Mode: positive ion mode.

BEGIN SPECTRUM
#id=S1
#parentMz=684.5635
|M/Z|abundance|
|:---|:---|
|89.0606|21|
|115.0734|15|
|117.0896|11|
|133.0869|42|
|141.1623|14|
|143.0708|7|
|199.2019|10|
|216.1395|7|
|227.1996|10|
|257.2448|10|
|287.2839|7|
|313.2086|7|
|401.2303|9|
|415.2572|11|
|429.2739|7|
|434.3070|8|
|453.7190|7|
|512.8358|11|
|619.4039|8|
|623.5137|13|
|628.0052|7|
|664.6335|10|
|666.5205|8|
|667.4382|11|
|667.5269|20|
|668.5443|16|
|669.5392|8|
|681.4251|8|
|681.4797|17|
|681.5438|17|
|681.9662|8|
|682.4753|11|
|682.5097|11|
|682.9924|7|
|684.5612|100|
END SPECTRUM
The ion is C36H78NO10+. This scan alone may not settle the call. It comes off at 497 s.

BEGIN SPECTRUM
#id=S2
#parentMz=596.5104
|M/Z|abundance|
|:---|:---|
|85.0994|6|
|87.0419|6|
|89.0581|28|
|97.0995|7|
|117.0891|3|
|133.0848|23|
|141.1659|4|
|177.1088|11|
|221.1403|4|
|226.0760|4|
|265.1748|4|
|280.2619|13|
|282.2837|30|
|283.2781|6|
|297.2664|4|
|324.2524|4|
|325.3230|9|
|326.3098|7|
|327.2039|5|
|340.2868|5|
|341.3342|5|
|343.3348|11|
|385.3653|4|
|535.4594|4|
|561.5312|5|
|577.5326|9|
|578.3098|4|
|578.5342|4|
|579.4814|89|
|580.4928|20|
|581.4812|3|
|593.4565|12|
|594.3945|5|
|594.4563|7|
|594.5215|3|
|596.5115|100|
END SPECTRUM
Tentative composition C32H70NO8+. This scan alone may not settle the call. It comes off at 499 s.

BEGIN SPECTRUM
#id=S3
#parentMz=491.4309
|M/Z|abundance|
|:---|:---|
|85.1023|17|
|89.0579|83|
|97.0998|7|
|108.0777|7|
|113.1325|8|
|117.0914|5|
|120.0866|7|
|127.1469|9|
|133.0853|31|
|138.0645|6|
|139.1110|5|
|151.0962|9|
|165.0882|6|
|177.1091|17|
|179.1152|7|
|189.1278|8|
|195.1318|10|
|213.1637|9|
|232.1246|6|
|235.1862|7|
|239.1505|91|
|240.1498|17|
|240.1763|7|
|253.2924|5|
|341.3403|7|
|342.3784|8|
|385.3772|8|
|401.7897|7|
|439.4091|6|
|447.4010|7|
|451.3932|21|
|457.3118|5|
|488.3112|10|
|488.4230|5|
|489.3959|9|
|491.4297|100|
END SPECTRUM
Likely formula C28H58O6 ([M+H]+, ion C28H59O6+). It comes off at 501 s.

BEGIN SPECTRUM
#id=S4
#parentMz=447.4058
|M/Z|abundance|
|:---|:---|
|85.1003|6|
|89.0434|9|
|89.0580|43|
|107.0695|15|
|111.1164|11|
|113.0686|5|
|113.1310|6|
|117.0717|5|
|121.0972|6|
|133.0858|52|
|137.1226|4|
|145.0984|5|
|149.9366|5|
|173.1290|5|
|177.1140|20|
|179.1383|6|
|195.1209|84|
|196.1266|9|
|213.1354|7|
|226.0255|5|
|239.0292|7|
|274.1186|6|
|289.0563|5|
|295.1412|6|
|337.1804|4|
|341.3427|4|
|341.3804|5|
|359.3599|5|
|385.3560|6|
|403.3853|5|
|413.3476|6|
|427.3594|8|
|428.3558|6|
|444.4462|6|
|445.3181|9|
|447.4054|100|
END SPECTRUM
Likely formula C26H54O5 ([M+H]+, ion C26H55O5+). It comes off at 502 s.

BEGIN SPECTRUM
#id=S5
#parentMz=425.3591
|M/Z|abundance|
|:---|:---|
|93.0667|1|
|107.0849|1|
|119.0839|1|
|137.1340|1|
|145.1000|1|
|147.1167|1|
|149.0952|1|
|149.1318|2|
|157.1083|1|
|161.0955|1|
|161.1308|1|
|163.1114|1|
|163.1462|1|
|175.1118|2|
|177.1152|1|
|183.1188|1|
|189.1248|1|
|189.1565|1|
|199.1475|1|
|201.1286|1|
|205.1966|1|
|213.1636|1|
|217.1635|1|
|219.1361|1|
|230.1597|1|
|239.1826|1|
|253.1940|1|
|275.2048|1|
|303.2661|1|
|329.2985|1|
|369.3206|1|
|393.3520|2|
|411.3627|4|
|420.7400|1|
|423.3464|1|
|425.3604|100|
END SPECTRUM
Tentative composition C24H50NaO4+. This ion alone may not settle the call. It comes off at 504 s.

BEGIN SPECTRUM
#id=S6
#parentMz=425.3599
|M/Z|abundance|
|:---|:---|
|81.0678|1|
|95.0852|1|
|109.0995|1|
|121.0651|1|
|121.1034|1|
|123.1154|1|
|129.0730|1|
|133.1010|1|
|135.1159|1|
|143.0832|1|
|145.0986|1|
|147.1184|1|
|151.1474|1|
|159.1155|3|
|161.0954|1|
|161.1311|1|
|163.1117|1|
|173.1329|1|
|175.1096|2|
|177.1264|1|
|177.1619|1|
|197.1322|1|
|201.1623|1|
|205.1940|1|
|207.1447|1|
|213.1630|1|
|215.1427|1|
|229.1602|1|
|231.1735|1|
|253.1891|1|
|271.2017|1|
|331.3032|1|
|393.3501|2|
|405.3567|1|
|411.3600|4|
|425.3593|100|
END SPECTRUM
The ion is C24H50NaO4+. This ion alone may not settle the call. It comes off at 504 s.

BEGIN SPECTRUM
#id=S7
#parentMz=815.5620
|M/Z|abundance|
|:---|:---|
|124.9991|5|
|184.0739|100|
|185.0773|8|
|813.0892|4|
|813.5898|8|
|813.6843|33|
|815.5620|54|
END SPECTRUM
Tentative composition C42H82NNaO10P+. The selected precursor is its M+1 isotope peak. (p = 0.55). It comes off at 510 s.

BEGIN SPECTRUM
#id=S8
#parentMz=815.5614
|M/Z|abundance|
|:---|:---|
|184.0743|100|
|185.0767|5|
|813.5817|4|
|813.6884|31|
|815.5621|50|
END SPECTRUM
Tentative composition C42H82NNaO10P+. The selected precursor is its M+1 isotope peak. It comes off at 512 s.

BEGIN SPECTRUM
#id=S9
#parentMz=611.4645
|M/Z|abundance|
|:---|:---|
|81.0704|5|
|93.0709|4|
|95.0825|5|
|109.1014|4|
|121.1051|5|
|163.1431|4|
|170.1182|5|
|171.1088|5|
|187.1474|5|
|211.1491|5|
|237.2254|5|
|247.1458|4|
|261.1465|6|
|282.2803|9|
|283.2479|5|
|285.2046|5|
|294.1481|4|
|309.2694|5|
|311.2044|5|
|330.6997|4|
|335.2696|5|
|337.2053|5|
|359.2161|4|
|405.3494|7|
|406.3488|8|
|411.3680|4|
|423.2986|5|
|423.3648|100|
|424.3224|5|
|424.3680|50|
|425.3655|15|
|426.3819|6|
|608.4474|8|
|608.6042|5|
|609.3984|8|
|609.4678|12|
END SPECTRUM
Tentative composition C39H63O5+. This scan alone may not settle the call. It comes off at 512 s.

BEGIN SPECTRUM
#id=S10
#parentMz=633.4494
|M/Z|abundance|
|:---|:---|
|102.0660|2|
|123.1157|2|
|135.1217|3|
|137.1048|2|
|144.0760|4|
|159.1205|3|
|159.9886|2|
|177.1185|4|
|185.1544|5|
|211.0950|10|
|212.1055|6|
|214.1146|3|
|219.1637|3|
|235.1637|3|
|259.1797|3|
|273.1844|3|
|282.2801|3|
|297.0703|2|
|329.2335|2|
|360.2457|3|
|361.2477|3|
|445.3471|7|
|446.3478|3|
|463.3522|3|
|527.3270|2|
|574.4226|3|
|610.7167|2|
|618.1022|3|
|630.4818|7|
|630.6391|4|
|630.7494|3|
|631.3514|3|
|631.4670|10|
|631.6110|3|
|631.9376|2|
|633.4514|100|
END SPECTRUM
Tentative composition C39H62NaO5+. This ion alone may not settle the call. It comes off at 514 s.

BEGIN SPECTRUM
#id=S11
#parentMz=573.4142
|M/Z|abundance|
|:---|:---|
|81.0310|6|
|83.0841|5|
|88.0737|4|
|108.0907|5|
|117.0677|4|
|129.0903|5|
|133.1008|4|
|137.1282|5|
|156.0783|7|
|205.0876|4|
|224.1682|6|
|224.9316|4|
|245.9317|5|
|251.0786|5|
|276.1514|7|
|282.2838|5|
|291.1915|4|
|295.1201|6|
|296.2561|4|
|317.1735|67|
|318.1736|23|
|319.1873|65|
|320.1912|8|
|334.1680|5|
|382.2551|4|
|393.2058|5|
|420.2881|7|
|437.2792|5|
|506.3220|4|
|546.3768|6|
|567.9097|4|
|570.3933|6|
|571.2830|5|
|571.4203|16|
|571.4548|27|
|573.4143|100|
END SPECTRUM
Tentative composition C33H58NaO6+. This scan alone may not settle the call. (p = 0.80). It comes off at 515 s.
Peak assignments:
- 81.0310 C3H6NaO+
- 129.0903 C7H13O2+
- 133.1008 C10H13+
- 291.1915 C16H28NaO3+
- 317.1735 C17H26NaO4+
- 319.1873 C17H28NaO4+
- 420.2881 C25H40O5+•
- 573.4143 precursor

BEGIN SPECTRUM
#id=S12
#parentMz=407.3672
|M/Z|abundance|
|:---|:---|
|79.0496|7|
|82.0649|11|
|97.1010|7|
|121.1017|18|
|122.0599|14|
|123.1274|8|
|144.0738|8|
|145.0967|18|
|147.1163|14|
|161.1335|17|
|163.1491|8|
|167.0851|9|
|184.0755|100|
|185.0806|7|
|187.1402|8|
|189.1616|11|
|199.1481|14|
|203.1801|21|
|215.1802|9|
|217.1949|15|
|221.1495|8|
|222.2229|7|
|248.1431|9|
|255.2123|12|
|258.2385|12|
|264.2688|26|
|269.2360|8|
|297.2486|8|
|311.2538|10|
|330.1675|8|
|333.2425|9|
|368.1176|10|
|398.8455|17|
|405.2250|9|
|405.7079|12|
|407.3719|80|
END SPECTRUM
By mass alone: 147.1163 C11H15+, 145.0967 C6H13N2O2+, 122.0599 C7H8NO+, 121.1017 C9H13+, 97.1010 C7H13+, 82.0649 C5H8N+. It comes off at 516 s.

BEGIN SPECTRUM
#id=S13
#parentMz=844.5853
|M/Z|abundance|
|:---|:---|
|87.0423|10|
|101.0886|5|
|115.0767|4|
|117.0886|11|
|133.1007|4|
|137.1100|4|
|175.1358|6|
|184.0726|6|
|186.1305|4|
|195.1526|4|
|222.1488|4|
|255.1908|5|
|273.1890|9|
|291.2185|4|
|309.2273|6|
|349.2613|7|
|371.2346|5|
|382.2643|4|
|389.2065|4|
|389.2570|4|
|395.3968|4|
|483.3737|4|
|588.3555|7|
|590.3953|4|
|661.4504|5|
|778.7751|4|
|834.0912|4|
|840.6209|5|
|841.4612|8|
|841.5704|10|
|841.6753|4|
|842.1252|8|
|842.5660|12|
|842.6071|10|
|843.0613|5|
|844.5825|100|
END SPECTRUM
Tentative composition C49H83NO8P+. It comes off at 517 s.

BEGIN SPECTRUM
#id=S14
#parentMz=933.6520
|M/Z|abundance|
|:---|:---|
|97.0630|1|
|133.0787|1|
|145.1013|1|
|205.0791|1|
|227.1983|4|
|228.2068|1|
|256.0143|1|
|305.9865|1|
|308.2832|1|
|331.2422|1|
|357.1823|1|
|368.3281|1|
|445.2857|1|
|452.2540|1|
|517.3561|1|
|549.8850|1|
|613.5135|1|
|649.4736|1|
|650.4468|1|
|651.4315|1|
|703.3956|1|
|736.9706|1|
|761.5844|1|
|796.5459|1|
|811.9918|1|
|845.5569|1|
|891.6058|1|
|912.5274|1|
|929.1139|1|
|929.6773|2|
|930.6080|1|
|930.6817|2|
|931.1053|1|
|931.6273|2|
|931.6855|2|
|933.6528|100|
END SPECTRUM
Tentative composition C48H94NaO15+. This ion alone may not settle the call. It comes off at 517 s.

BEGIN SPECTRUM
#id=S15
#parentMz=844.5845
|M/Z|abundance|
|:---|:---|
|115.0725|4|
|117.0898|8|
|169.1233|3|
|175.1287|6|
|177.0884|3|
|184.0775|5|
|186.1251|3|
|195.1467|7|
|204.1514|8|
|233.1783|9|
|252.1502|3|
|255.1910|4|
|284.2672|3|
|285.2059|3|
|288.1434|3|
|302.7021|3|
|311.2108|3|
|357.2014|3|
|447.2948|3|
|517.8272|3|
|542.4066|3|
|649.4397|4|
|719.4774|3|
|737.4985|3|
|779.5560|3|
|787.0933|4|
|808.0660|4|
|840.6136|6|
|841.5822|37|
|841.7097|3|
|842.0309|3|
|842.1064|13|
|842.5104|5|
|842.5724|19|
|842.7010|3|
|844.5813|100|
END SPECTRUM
Tentative composition C49H83NO8P+. It comes off at 518 s.
